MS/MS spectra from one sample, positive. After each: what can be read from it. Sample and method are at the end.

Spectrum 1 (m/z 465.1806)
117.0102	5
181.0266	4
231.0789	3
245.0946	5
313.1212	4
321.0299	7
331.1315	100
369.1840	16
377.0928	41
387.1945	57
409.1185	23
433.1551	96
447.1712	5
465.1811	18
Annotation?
Mass differences fit CH4O to 433.1551, C4H8 to 409.1185. Candidate ion formulas, none certain: C20H35O8P2+ (score 0.66, explains 100%). If right, neutral C20H34O8P2, [M+H]+. If C20H35O8P2+: main product ions: 447.1712 C20H33O7P2+, 433.1551 C19H31O7P2+, 409.1185 C16H27O8P2+, 377.0928 C15H23O7P2+, 369.1840 C19H30O5P+, 321.0299 C11H15O7P2+, 245.0946 C11H18O4P+, 181.0266 C5H10O5P+. RT = 4.1 min

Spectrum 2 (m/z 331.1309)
101.0599	5	C5H9O2+
175.0160	64	C6H8O4P+
181.0266	2
227.0477	6	C10H12O4P+
231.0788	20	C10H16O4P+
275.0689	19	C11H16O6P+ (C4H8 lost)
331.1315	100	precursor
Best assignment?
Tentative composition C15H24O6P+. (p = 0.50). RT = 4.2 min.
Structure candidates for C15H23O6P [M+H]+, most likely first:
CCCCOP(=O)(OCC1(CO)COC1)Oc1ccccc1 (in silico): 15%
other: 85%

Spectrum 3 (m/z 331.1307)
101.0598	6	C5H9O2+
175.0159	63	C6H8O4P+
181.0265	2
227.0476	6	C10H12O4P+
231.0788	19	C10H16O4P+
275.0688	19	C11H16O6P+ (C4H8 lost)
331.1313	100	precursor
Which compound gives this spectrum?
Tentative composition C15H24O6P+. (p = 0.50). RT = 4.0 min.
Structure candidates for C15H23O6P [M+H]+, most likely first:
CCCCOP(=O)(OCC1(CO)COC1)Oc1ccccc1 (in silico): 15%
other: 85%

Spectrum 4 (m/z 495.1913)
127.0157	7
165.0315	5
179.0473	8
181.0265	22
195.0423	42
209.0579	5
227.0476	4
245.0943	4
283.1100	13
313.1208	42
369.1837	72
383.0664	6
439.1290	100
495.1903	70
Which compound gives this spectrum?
Mass differences fit C4H8 to 439.1290. Candidate ion formulas, none certain: C21H37O9P2+ (score 0.66, explains 98%). If right, neutral C21H36O9P2, [M+H]+. If C21H37O9P2+: fragments: 439.1290 C17H29O9P2+, 383.0664 C13H21O9P2+, 369.1837 C19H30O5P+, 313.1208 C15H22O5P+, 283.1100 C14H20O4P+, 245.0943 C11H18O4P+, 227.0476 C10H12O4P+, 209.0579 C7H14O5P+, 195.0423 C6H12O5P+, 181.0265 C5H10O5P+, 179.0473 C6H12O4P+, 165.0315 C5H10O4P+, 127.0157 C2H8O4P+. RT = 3.8 min

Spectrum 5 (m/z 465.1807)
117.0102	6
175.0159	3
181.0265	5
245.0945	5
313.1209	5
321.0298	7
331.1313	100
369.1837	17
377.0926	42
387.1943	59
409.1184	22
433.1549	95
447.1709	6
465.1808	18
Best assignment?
Mass differences fit CH4O to 433.1549, C4H8 to 409.1184. Candidate ion formulas, none certain: C20H35O8P2+ (score 0.62, explains 100%). If right, neutral C20H34O8P2, [M+H]+. If C20H35O8P2+: main product ions: 447.1709 C20H33O7P2+, 433.1549 C19H31O7P2+, 409.1184 C16H27O8P2+, 377.0926 C15H23O7P2+, 369.1837 C19H30O5P+, 321.0298 C11H15O7P2+, 313.1209 C15H22O5P+, 245.0945 C11H18O4P+, 181.0265 C5H10O5P+. RT = 3.8 min

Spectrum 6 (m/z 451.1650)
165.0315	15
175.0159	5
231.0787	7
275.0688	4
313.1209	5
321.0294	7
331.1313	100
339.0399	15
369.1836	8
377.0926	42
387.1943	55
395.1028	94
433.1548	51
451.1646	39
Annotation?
Mass differences fit H2O to 433.1548, C4H8 to 395.1028. Candidate ion formulas, none certain: C19H33O8P2+ (score 0.65, explains 100%); C24H29NaO5P+ (score 0.12, explains 100%). If right, neutral C19H32O8P2, [M+H]+. If C19H33O8P2+: main product ions: 433.1548 C19H31O7P2+, 395.1028 C15H25O8P2+, 377.0926 C15H23O7P2+, 369.1836 C19H30O5P+, 339.0399 C11H17O8P2+, 321.0294 C11H15O7P2+, 313.1209 C15H22O5P+, 231.0787 C10H16O4P+, 175.0159 C6H8O4P+, 165.0315 C5H10O4P+. RT = 3.7 min

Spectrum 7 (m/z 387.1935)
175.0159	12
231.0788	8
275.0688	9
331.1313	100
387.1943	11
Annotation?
Mass differences fit C4H8 to 331.1313. Candidate ion formulas, none certain: C19H32O6P+ (score 0.56, explains 100%); C24H28NaO3+ (score 0.09, explains 100%). If C19H32O6P+: main product ions: 331.1313 C15H24O6P+, 275.0688 C11H16O6P+, 231.0788 C10H16O4P+, 175.0159 C6H8O4P+. RT = 4.0 min

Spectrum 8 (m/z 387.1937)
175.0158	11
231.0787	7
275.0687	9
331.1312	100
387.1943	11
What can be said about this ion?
Mass differences fit C4H8 to 331.1312. Candidate ion formulas, none certain: C19H32O6P+ (score 0.41, explains 100%). RT = 4.2 min

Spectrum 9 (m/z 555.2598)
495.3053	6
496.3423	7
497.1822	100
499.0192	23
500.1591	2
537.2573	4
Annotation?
Candidate ion formulas, none certain: C31H39O9+ (score 0.12, explains 28%). RT = 4.0 min

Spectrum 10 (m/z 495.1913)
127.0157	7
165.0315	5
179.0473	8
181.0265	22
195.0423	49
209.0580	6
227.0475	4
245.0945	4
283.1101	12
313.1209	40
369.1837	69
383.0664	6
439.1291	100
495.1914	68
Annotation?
Mass differences fit C4H8 to 439.1291. Candidate ion formulas, none certain: C21H37O9P2+ (score 0.83, explains 100%). If right, neutral C21H36O9P2, [M+H]+. If C21H37O9P2+: main product ions: 439.1291 C17H29O9P2+, 383.0664 C13H21O9P2+, 369.1837 C19H30O5P+, 313.1209 C15H22O5P+, 283.1101 C14H20O4P+, 227.0475 C10H12O4P+, 209.0580 C7H14O5P+, 195.0423 C6H12O5P+, 181.0265 C5H10O5P+, 179.0473 C6H12O4P+, 165.0315 C5H10O4P+, 127.0157 C2H8O4P+. RT = 4.1 min

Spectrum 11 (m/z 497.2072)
97.0049	19	CH6O3P+
149.0366	6	C5H10O3P+
167.0471	8	C5H12O4P+
189.0316	21	C7H10O4P+
197.0578	51	C6H14O5P+
241.0632	13	C11H14O4P+
245.0943	100	C11H18O4P+
301.1570	37	C15H26O4P+
391.1081	7
401.2099	55	C20H34O6P+ (CH5O3P lost)
409.1182	4
419.2202	15
440.1321	4
447.1708	12	C20H33O7P2+ (CH6O2 lost)
What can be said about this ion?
Tentative composition C21H39O9P2+. (p = 0.51). RT = 4.2 min

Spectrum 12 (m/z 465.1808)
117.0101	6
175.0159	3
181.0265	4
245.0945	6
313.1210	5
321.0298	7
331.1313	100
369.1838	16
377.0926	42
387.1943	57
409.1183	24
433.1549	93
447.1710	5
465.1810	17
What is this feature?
Mass differences fit CH4O to 433.1549, C4H8 to 409.1183. Candidate ion formulas, none certain: C20H35O8P2+ (score 0.63, explains 100%). If right, neutral C20H34O8P2, [M+H]+. If C20H35O8P2+: peaks explained: 447.1710 C20H33O7P2+, 433.1549 C19H31O7P2+, 409.1183 C16H27O8P2+, 377.0926 C15H23O7P2+, 369.1838 C19H30O5P+, 321.0298 C11H15O7P2+, 313.1210 C15H22O5P+, 245.0945 C11H18O4P+, 181.0265 C5H10O5P+. RT = 4.2 min

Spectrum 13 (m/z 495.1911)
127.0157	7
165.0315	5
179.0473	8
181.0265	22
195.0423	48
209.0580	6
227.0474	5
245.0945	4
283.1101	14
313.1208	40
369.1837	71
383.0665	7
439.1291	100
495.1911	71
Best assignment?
Mass differences fit C4H8 to 439.1291. Candidate ion formulas, none certain: C21H37O9P2+ (score 0.83, explains 100%). If right, neutral C21H36O9P2, [M+H]+. If C21H37O9P2+: fragment formulas: 439.1291 C17H29O9P2+, 383.0665 C13H21O9P2+, 369.1837 C19H30O5P+, 313.1208 C15H22O5P+, 283.1101 C14H20O4P+, 245.0945 C11H18O4P+, 227.0474 C10H12O4P+, 209.0580 C7H14O5P+, 195.0423 C6H12O5P+, 181.0265 C5H10O5P+, 179.0473 C6H12O4P+, 165.0315 C5H10O4P+, 127.0157 C2H8O4P+. RT = 4.0 min

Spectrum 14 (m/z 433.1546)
117.0103	24
147.0212	13	C5H8O3P+
165.0317	3	C5H10O4P+
175.0161	3	C6H8O4P+
231.0792	1
241.0634	2
244.9982	3	C5H11O7P2+
321.0300	25	C11H15O7P2+
347.0822	5	C14H21O6P2+ (C5H10O lost)
377.0930	59	C15H23O7P2+ (C4H8 lost)
433.1553	100	precursor
What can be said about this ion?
Tentative composition C19H31O7P2+. (p = 0.54). RT = 4.4 min.
Structure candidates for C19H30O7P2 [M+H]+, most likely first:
CC(C)(C)c1ccc(OP2(=O)OCC3(COP(=O)(O)C3)CO2)c(C(C)(C)C)c1 (in silico): 16%
other: 84%

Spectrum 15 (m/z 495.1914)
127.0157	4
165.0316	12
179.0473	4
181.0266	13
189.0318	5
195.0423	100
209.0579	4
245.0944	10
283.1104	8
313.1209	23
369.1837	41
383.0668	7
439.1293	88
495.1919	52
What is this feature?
Mass differences fit C4H8 to 439.1293. Candidate ion formulas, none certain: C21H37O9P2+ (score 0.83, explains 100%). If right, neutral C21H36O9P2, [M+H]+. If C21H37O9P2+: main product ions: 439.1293 C17H29O9P2+, 383.0668 C13H21O9P2+, 369.1837 C19H30O5P+, 313.1209 C15H22O5P+, 283.1104 C14H20O4P+, 245.0944 C11H18O4P+, 195.0423 C6H12O5P+, 189.0318 C7H10O4P+, 181.0266 C5H10O5P+, 179.0473 C6H12O4P+, 165.0316 C5H10O4P+. RT = 4.6 min

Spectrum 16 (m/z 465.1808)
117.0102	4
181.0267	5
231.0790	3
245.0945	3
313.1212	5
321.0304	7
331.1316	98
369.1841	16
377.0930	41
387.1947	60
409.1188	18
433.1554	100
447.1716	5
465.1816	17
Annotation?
Mass differences fit CH4O to 433.1554, C4H8 to 409.1188. Candidate ion formulas, none certain: C20H35O8P2+ (score 0.59, explains 100%). If right, neutral C20H34O8P2, [M+H]+. If C20H35O8P2+: fragments: 447.1716 C20H33O7P2+, 433.1554 C19H31O7P2+, 409.1188 C16H27O8P2+, 377.0930 C15H23O7P2+, 369.1841 C19H30O5P+, 321.0304 C11H15O7P2+, 313.1212 C15H22O5P+, 181.0267 C5H10O5P+. RT = 4.4 min

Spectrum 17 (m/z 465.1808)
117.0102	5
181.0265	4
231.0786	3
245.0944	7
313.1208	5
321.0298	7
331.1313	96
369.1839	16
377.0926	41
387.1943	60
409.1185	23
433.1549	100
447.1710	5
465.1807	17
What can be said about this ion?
Mass differences fit CH4O to 433.1549, C4H8 to 409.1185. Candidate ion formulas, none certain: C20H35O8P2+ (score 0.63, explains 100%). If right, neutral C20H34O8P2, [M+H]+. If C20H35O8P2+: fragments: 447.1710 C20H33O7P2+, 433.1549 C19H31O7P2+, 409.1185 C16H27O8P2+, 377.0926 C15H23O7P2+, 369.1839 C19H30O5P+, 321.0298 C11H15O7P2+, 313.1208 C15H22O5P+, 245.0944 C11H18O4P+, 181.0265 C5H10O5P+. RT = 4.5 min

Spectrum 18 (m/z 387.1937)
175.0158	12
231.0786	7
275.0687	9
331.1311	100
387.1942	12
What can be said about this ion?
Mass differences fit C4H8 to 331.1311. Candidate ion formulas, none certain: C19H32O6P+ (score 0.46, explains 100%). RT = 4.5 min

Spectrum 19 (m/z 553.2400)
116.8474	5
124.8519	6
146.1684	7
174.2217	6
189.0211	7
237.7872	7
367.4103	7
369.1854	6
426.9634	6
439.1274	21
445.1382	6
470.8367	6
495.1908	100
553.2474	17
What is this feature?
Tentative composition C29H38NaO9+. This scan alone may not settle the call. Much of the strong signal is not assigned to this ion. RT = 4.1 min

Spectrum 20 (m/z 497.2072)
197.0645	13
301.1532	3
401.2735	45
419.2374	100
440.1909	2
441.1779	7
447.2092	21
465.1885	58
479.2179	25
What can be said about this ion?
Tentative composition C25H30ClN6O3+. This scan alone may not settle the call. Much of the strong signal is not assigned to this ion. RT = 4.3 min

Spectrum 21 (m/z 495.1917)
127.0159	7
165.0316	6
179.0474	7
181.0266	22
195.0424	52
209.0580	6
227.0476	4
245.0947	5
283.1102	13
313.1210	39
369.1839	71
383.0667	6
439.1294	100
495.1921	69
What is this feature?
Mass differences fit C4H8 to 439.1294. Candidate ion formulas, none certain: C21H37O9P2+ (score 0.79, explains 100%). If right, neutral C21H36O9P2, [M+H]+. If C21H37O9P2+: assigned ions: 439.1294 C17H29O9P2+, 383.0667 C13H21O9P2+, 369.1839 C19H30O5P+, 313.1210 C15H22O5P+, 283.1102 C14H20O4P+, 245.0947 C11H18O4P+, 227.0476 C10H12O4P+, 209.0580 C7H14O5P+, 195.0424 C6H12O5P+, 181.0266 C5H10O5P+, 179.0474 C6H12O4P+, 165.0316 C5H10O4P+, 127.0159 C2H8O4P+. RT = 4.5 min

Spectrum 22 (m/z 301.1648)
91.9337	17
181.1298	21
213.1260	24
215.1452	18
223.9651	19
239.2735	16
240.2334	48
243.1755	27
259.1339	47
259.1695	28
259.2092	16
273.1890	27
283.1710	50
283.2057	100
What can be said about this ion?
Tentative composition C15H25O6+. This ion alone may not settle the call. RT = 3.8 min

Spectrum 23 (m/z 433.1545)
117.0102	20
147.0210	11	C5H8O3P+
147.1174	1
165.0315	3	C5H10O4P+
175.0158	3	C6H8O4P+
227.0476	1
231.0787	1
241.0632	2
244.9981	6	C5H11O7P2+
321.0297	24	C11H15O7P2+
332.1349	1
347.0820	5	C14H21O6P2+ (C5H10O lost)
377.0926	54	C15H23O7P2+ (C4H8 lost)
433.1548	100	precursor
What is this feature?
Tentative composition C19H31O7P2+. (p = 0.54). RT = 4.2 min.
Structure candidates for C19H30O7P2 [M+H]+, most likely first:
CC(C)(C)c1ccc(OP2(=O)OCC3(COP(=O)(O)C3)CO2)c(C(C)(C)C)c1 (in silico): 16%
other: 84%

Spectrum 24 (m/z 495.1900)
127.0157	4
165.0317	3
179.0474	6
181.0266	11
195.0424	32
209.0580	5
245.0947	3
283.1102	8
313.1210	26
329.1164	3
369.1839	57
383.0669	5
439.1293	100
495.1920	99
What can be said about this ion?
Mass differences fit C4H8 to 439.1293. Candidate ion formulas, none certain: C21H37O9P2+ (score 0.47, explains 100%). RT = 4.3 min

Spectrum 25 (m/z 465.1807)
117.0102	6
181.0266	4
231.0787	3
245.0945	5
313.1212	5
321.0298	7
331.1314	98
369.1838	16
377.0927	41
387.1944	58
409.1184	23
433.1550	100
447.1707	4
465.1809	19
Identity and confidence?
Mass differences fit CH4O to 433.1550, C4H8 to 409.1184. Candidate ion formulas, none certain: C20H35O8P2+ (score 0.65, explains 100%). If right, neutral C20H34O8P2, [M+H]+. If C20H35O8P2+: fragment formulas: 447.1707 C20H33O7P2+, 433.1550 C19H31O7P2+, 409.1184 C16H27O8P2+, 377.0927 C15H23O7P2+, 369.1838 C19H30O5P+, 321.0298 C11H15O7P2+, 313.1212 C15H22O5P+, 245.0945 C11H18O4P+, 181.0266 C5H10O5P+. RT = 3.9 min

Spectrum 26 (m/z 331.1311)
101.0598	5	C5H9O2+
175.0159	63	C6H8O4P+
181.0266	2
227.0477	5	C10H12O4P+
231.0787	20	C10H16O4P+
275.0688	19	C11H16O6P+ (C4H8 lost)
331.1313	100	precursor
What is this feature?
Tentative composition C15H24O6P+. (p = 0.50). RT = 4.5 min.
Structure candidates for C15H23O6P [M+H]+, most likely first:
CCCCOP(=O)(OCC1(CO)COC1)Oc1ccccc1 (in silico): 15%
other: 85%

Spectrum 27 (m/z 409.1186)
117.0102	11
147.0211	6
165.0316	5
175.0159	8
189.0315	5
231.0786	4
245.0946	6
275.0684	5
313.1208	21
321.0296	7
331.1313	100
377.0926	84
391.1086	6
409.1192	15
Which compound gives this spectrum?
Reads as metal adduct ion. (p = 0.80). RT = 4.3 min

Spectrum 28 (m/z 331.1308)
101.0598	6	C5H9O2+
175.0159	62	C6H8O4P+
181.0266	2
227.0475	5	C10H12O4P+
231.0787	21	C10H16O4P+
275.0688	18	C11H16O6P+ (C4H8 lost)
331.1312	100	precursor
Annotation?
Tentative composition C15H24O6P+. (p = 0.50). RT = 4.6 min.
Structure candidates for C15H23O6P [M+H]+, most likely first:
CCCCOP(=O)(OCC1(CO)COC1)Oc1ccccc1 (in silico): 15%
other: 85%

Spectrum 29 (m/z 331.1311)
101.0598	7	C5H9O2+
175.0159	87	C6H8O4P+
181.0267	2
227.0476	7	C10H12O4P+
231.0788	24	C10H16O4P+
275.0688	23	C11H16O6P+ (C4H8 lost)
331.1314	100	precursor
Which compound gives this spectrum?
Tentative composition C15H24O6P+. (p = 0.50). RT = 4.3 min.
Structure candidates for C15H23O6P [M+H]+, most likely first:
CCCCOP(=O)(OCC1(CO)COC1)Oc1ccccc1 (in silico): 15%
other: 85%

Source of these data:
Acquired on: LTQ Velos ETD
Run type: pooled QC
Method: lipidomics LC-MS/MS positive mode
Project: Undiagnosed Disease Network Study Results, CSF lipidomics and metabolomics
